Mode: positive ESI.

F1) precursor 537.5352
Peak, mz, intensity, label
1, 281.2946, 0.29, C18H37N2+
2, 282.2787, 1.00, C18H36NO+
3, 283.2825, 0.05, 
4, 299.3054, 0.20, C18H39N2O+
Call: Tentatively N-[2-(hexadecanoylamino)ethyl]hexadecanamide, CCCCCCCCCCCCCCCC(=O)NCCNC(=O)CCCCCCCCCCCCCCC or a related isomer (C34H68N2O2, [M+H]+). Class: Fatty Acyls. Estimated probability 0.68. tR 702 s.
Chance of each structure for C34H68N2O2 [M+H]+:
0.68 N-[2-(hexadecanoylamino)ethyl]hexadecanamide, CCCCCCCCCCCCCCCC(=O)NCCNC(=O)CCCCCCCCCCCCCCC
0.32 not listed

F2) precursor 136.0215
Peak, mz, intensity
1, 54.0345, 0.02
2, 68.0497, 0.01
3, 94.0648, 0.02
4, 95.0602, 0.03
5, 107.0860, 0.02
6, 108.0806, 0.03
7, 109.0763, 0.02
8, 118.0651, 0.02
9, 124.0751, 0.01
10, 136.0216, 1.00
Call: Best ion formula, uncertain: C7H6NS+. This scan alone may not settle the call. tR 704 s.

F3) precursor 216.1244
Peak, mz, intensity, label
1, 56.9674, 0.06, 
2, 87.0518, 0.07, 
3, 134.0713, 0.17, C7H8N3+
4, 151.9378, 0.12, 
5, 175.0975, 0.09, C9H11N4+
6, 216.1257, 1.00, precursor
Call: Best ion formula, uncertain: C11H14N5+. Estimated probability 0.81. tR 704 s.

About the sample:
Organism or sample type: Mus musculus
MS platform: Q Exactive
This injection: run type: standard; method: C18 reverse phase, positive mode, Q Exactive; material: six standard mix (sulfamethazine, sulfamethizole, sulfachloropyridazine, amitriptyline, coumarin 314); strain: C57BL/6N
Data set: ONR Primary - Stool
MassIVE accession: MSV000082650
